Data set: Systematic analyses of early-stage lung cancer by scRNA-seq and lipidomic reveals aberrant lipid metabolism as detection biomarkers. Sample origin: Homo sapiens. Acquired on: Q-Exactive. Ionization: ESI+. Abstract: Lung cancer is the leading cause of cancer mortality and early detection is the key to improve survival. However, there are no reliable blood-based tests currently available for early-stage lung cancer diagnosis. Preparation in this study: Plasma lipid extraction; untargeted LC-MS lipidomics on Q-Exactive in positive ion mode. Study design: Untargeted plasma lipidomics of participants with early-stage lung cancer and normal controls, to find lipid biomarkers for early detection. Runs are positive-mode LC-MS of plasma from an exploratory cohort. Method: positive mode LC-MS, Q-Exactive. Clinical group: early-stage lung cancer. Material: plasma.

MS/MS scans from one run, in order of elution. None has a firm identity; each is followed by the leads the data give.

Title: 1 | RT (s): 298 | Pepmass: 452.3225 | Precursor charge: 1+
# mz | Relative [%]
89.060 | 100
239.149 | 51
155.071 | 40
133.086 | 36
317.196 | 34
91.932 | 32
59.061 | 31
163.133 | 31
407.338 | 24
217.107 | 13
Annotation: Best ion formula, uncertain: C22H46NO8+. Confidence 0.77.
Fragment ions: 89.060: C4H9O2+; 133.086: C6H13O3+; 155.071: C8H11O3+; 163.133: C8H19O3+; 217.107: C10H17O5+; 239.149: C10H23O6+

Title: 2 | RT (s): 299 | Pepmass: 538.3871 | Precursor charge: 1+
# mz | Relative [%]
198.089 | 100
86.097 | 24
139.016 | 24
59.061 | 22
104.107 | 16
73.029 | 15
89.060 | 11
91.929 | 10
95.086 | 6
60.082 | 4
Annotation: C27H57NO7P+; most likely C27H56NO7P as [M+H]+. No structure assigned. Class: Glycerophospholipids. Confidence 0.83.
Fragment ions: 60.082: C3H10N+; 73.029: C3H5O2+; 86.097: C5H12N+; 95.086: C7H11+; 104.107: C5H14NO+; 139.016: C3H8O4P+; 198.089: C6H17NO4P+
Possible structures (probability): CCCCCCCCCCCCCCCCOCC(COP(=O)(OC)OCC[N+](C)(C)C)OC(C)=O as [M]+, p=12%; CCCCCCCCCCCCCCCCCC(=O)OCC(O)COP(=O)([O-])OCCC[N+](C)(C)C as [M+H]+, p=5%; CCCCCCCCCCCCCCCCCC(=O)OCC(COP(=O)(O)OCC[N+](C)(C)C)OC as [M+H]+, p=3%; other, p=80%

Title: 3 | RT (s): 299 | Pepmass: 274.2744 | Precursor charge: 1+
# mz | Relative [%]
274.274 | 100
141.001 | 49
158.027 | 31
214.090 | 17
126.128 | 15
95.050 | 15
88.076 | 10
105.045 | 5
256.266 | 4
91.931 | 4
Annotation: The ion is C16H36NO2+.

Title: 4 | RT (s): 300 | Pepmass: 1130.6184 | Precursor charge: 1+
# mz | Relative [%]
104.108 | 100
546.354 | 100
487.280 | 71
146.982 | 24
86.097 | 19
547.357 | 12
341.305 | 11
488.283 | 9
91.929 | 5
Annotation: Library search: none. No confident formula. Low-mass fragments fit 104.108 C5H14NO+, 86.097 C5H12N+.

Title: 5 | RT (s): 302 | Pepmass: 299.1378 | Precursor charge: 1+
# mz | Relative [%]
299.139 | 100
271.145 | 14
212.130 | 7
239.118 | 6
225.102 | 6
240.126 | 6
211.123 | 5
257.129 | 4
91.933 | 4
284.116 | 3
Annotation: C17H19N2O3+; most likely C17H18N2O3 as [M+H]+. No structure assigned. Confidence 0.78.
Fragment ions: 211.123: C14H15N2+ (C3H4O3 lost); 225.102: C14H13N2O+ (C3H6O2 lost); 239.118: C15H15N2O+ (C2H4O2 lost); 240.126: C15H16N2O+•; 257.129: C15H17N2O2+ (C2H2O lost); 271.145: C16H19N2O2+ (CO lost); 284.116: C16H16N2O3+•; 299.139: C17H19N2O3+ (precursor)

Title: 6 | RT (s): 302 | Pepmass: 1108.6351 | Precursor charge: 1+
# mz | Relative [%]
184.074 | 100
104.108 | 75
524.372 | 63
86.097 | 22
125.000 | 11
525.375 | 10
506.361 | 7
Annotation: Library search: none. No confident formula. Low-mass fragments fit 104.108 C5H14NO+, 86.097 C5H12N+.

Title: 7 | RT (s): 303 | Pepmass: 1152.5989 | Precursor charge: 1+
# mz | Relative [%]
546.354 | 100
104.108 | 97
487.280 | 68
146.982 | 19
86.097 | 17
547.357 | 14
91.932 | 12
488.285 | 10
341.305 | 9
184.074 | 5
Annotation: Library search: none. No confident formula. Low-mass fragments fit 104.108 C5H14NO+, 86.097 C5H12N+.

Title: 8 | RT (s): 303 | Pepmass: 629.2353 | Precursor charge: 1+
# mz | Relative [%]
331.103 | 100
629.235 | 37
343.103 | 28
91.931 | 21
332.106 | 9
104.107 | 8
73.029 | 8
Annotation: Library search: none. No confident formula. Low-mass fragments fit 104.107 C5H14NO+, 73.029 C3H5O2+.

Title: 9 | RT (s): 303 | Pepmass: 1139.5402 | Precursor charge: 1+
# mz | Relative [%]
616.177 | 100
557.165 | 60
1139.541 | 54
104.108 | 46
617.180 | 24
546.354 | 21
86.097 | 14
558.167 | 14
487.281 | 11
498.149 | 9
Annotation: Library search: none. No confident formula. Low-mass fragments fit 104.108 C5H14NO+, 86.097 C5H12N+.

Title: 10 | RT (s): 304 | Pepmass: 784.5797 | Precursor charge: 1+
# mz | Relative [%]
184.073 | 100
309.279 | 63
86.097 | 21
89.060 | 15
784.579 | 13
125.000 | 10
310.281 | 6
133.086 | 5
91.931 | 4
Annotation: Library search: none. No confident formula. Low-mass fragments fit 89.060 C4H9O2+, 86.097 C5H12N+.

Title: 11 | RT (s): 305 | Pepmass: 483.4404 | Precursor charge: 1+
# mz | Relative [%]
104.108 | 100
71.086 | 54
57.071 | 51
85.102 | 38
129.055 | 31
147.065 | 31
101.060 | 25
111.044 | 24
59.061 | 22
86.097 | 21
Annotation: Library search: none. No confident formula. Low-mass fragments fit 104.108 C5H14NO+, 86.097 C5H12N+, 85.102 C6H13+, 71.086 C5H11+, 59.061 C2H7N2+, 57.071 C4H9+.

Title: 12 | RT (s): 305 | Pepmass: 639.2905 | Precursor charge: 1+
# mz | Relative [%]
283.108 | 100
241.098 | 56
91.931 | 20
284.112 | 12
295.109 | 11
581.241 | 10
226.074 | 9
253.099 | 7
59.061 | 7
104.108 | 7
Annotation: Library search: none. No confident formula. Low-mass fragments fit 104.108 C5H14NO+, 59.061 C2H7N2+.

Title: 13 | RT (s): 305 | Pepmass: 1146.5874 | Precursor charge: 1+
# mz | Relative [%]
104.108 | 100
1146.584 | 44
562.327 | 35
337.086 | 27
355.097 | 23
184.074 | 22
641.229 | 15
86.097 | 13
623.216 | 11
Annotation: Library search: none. No confident formula. Low-mass fragments fit 104.108 C5H14NO+, 86.097 C5H12N+.

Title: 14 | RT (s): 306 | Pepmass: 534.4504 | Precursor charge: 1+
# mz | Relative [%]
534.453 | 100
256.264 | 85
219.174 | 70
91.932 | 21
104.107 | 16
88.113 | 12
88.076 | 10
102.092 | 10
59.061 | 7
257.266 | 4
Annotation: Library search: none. Formula candidates: C33H60NO4+ 0.69. If C33H60NO4+: fragments: 256.264 C16H34NO+, 219.174 C15H23O+.

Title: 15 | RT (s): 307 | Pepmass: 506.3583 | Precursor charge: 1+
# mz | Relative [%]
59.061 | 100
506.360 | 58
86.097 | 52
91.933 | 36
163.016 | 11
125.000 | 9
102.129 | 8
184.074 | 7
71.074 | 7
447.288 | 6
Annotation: Best ion formula, uncertain: C26H53NO6P+. Some main peaks are unassigned, so the spectrum may be mixed.

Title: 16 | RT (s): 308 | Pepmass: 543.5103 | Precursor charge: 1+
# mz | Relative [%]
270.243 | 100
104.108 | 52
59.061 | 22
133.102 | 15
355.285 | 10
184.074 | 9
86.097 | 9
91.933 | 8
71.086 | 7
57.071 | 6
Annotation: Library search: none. Formula candidates: C32H67N2O4+ 0.61. If C32H67N2O4+: fragments: 270.243 C16H32NO2+, 133.102 C10H13+, 104.108 C5H14NO+, 86.097 C5H12N+, 71.086 C5H11+, 59.061 C2H7N2+, 57.071 C4H9+.

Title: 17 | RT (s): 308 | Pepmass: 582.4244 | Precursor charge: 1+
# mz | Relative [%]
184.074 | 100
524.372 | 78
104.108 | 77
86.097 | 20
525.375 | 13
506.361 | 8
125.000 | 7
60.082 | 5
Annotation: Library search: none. No confident formula. Low-mass fragments fit 104.108 C5H14NO+, 86.097 C5H12N+, 60.082 C3H10N+.

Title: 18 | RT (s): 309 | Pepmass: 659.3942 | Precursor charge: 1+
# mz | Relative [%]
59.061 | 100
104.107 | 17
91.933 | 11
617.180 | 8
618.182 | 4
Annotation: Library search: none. No confident formula. Low-mass fragments fit 104.107 C5H14NO+, 59.061 C2H7N2+.

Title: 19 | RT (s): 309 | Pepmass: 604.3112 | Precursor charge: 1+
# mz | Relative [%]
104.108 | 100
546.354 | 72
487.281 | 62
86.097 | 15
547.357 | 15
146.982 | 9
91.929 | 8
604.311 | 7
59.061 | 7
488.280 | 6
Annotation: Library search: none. No confident formula. Low-mass fragments fit 104.108 C5H14NO+, 86.097 C5H12N+, 59.061 C2H7N2+.

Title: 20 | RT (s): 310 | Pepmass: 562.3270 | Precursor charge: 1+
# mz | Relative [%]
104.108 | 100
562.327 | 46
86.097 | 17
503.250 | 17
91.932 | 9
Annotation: Tentatively the lipid LPC 18:0 (C26H54NO7P, [M+K]+). Confidence 0.56.
Fragment ions: 86.097: C5H12N+; 104.108: C5H14NO+; 562.327: C26H54KNO7P+ (precursor)

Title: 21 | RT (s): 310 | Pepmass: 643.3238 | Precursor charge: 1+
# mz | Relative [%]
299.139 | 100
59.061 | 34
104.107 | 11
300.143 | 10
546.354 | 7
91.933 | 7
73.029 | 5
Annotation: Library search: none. No confident formula. Low-mass fragments fit 104.107 C5H14NO+, 73.029 C3H5O2+, 59.061 C2H7N2+.

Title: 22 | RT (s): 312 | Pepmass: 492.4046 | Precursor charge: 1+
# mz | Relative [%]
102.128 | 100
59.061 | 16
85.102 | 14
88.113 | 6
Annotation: Best ion formula, uncertain: C30H54NO4+. Confidence 0.81.
Fragment ions: 85.102: C6H13+

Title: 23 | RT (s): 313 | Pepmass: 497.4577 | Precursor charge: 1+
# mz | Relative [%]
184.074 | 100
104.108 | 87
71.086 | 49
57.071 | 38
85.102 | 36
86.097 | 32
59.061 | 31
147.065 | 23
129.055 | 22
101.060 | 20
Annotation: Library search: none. No confident formula. Low-mass fragments fit 104.108 C5H14NO+, 86.097 C5H12N+, 85.102 C6H13+, 71.086 C5H11+, 59.061 C2H7N2+, 57.071 C4H9+.

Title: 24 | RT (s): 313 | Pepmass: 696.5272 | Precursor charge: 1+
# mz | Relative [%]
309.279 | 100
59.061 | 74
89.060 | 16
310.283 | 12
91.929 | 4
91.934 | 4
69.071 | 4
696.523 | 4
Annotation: [M+NH4]+ of C36H70O11; a weak lead is CCCCCCCCC=CCCCCCCCC(=O)OCCOCCOCCOCCOCCOCCOCCOCCOCCO or something close to it. Confidence 0.57.
Fragment ions: 69.071: C5H9+; 89.060: C4H9O2+; 309.279: C20H37O2+; 696.523: C36H74NO11+ (precursor)
Possible structures for C36H70O11 [M+NH4]+ (probability): CCCCCCCCC=CCCCCCCCC(=O)OCCOCCOCCOCCOCCOCCOCCOCCOCCO, p=57%; other, p=43%

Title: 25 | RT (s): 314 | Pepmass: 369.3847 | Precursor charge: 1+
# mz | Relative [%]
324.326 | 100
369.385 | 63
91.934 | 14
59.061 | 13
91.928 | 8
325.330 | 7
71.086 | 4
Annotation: Likely Stearamidopropyl dimethylamine, CCCCCCCCCCCCCCCCCC(=O)NCCCN(C)C or a close isomer (C23H48N2O, [M+H]+). Class: Fatty Acyls. Confidence 0.75.
Fragment ions: 59.061: C2H7N2+; 71.086: C5H11+; 324.326: C21H42NO+ (C2H7N lost); 369.385: C23H49N2O+ (precursor)
Possible structures for C23H48N2O [M+H]+ (probability): Stearamidopropyl dimethylamine, CCCCCCCCCCCCCCCCCC(=O)NCCCN(C)C, p=75%; N-[3-(dimethylamino)propyl]-16-methylheptadecanamide, CC(C)CCCCCCCCCCCCCCC(=O)NCCCN(C)C, p=3%; other, p=22%

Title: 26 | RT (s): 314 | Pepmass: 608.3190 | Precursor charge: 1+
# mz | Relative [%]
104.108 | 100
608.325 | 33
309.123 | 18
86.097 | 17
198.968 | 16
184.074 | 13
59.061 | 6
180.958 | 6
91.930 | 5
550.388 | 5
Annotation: Best ion formula, uncertain: C28H51NO11P+. Confidence 0.65.
Fragment ions: 86.097: C5H12N+; 104.108: C5H14NO+; 309.123: C15H19NO6+•; 608.325: C28H51NO11P+ (precursor)
Possible structures for C28H50NO11P [M+H]+ (probability): 2-(prostaglandin G2)-glycero-3-phosphocholine, CCCCCC(C=CC1C2CC(OO2)C1CC=CCCCC(=O)OC(CO)COP(=O)([O-])OCC[N+](C)(C)C)OO, p=25%; CCCCCC(O)C=CC1C(O)CC(O)C1CC=CCC(=O)OC(COC(C)=O)COP(=O)([O-])OCC[N+](C)(C)C, p=6%; CCCCCC(O)C=CC1C(O)CC(O)C1CC=CCC(=O)OCC(COP(=O)([O-])OCC[N+](C)(C)C)OC(C)=O, p=5%; other, p=64%

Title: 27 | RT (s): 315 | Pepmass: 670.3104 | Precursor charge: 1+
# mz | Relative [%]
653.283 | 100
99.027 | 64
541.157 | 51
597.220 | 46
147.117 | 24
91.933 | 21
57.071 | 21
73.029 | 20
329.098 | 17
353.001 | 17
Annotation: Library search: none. Formula candidates: C36H43F3N3O6+ 0.45. Low-mass fragments fit 147.117 C11H15+, 73.029 C3H5O2+, 57.071 C4H9+.

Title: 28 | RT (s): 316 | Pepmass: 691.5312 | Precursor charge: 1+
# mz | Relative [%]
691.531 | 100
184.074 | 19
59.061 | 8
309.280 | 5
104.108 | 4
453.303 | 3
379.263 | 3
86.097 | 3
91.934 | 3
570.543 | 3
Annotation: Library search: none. No confident formula. Low-mass fragments fit 104.108 C5H14NO+, 86.097 C5H12N+, 59.061 C2H7N2+.

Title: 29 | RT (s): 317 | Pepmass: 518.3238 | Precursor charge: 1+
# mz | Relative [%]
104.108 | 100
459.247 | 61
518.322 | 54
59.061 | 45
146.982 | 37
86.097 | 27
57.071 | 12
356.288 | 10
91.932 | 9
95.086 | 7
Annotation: Tentatively the lipid LPC 16:0 (C24H50NO7P, [M+Na]+). Confidence 0.68.
Fragment ions: 57.071: C4H9+; 86.097: C5H12N+; 95.086: C7H11+; 104.108: C5H14NO+; 146.982: C2H5NaO4P+; 518.322: C24H50NNaO7P+ (precursor)

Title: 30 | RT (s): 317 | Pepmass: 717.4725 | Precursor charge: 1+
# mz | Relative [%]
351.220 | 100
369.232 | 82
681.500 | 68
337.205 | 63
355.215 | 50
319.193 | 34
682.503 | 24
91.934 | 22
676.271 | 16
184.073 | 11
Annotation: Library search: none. No confident formula. Mass differences fit HCl to 681.500.

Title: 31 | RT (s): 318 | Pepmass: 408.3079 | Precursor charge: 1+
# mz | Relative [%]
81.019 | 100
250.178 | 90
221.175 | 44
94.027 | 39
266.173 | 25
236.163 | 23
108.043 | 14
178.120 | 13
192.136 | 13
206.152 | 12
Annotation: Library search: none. No confident formula.

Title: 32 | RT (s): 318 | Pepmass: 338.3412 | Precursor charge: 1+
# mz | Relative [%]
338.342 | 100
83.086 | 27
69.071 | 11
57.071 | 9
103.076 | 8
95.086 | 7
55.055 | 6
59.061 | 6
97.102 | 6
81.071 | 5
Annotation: C22H44NO+; most likely C22H43NO as [M+H]+. No structure assigned. Confidence 0.74.
Fragment ions: 55.055: C4H7+; 57.071: C4H9+; 69.071: C5H9+; 81.071: C6H9+; 83.086: C6H11+; 95.086: C7H11+; 97.102: C7H13+; 338.342: C22H44NO+ (precursor)

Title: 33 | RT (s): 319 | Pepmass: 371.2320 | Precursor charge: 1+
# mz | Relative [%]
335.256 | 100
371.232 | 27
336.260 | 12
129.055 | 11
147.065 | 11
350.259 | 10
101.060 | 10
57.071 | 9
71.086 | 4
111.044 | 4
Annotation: C19H37ClNaO3+; most likely C19H37ClO3 as [M+Na]+. No structure assigned. Confidence 0.90.
Fragment ions: 57.071: C4H9+; 71.086: C5H11+; 101.060: C5H9O2+; 335.256: C19H36NaO3+ (HCl lost); 371.232: C19H37ClNaO3+ (precursor)
Possible structures for C19H37ClO3 [M+Na]+ (probability): methyl 9-chloro-10-hydroxyoctadecanoate, CCCCCCCCC(O)C(Cl)CCCCCCCC(=O)OC, p=11%; methyl 10-chloro-9-hydroxyoctadecanoate, CCCCCCCCC(Cl)C(O)CCCCCCCC(=O)OC, p=9%; (3-chloro-2-hydroxypropyl) hexadecanoate, CCCCCCCCCCCCCCCC(=O)OCC(O)CCl, p=8%; methyl 11-chloro-12-hydroxyoctadecanoate, CCCCCCC(O)C(Cl)CCCCCCCCCC(=O)OC, p=6%; methyl 12-chloro-11-hydroxyoctadecanoate, CCCCCCC(Cl)C(O)CCCCCCCCCC(=O)OC, p=5%; other, p=61%

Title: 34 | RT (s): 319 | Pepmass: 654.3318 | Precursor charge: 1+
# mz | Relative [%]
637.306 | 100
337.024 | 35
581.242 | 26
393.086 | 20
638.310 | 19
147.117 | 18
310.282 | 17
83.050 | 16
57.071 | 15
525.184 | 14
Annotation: Tentatively CC(C)(C)c1ccc(OP2(=O)OCC3(CO2)COP(=O)(Oc2ccc(C(C)(C)C)cc2C(C)(C)C)OC3)c(C(C)(C)C)c1 (C33H50O8P2, [M+NH4]+). Confidence 0.61.
Fragment ions: 57.071: C4H9+; 83.050: C5H7O+; 147.117: C11H15+; 393.086: C15H23O8P2+; 525.184: C25H35O8P2+; 581.242: C29H43O8P2+ (C4H11N lost); 637.306: C33H51O8P2+ (NH3 lost)
Possible structures for C33H50O8P2 [M+NH4]+ (probability): CC(C)(C)c1ccc(OP2(=O)OCC3(CO2)COP(=O)(Oc2ccc(C(C)(C)C)cc2C(C)(C)C)OC3)c(C(C)(C)C)c1, p=61%; other, p=39%
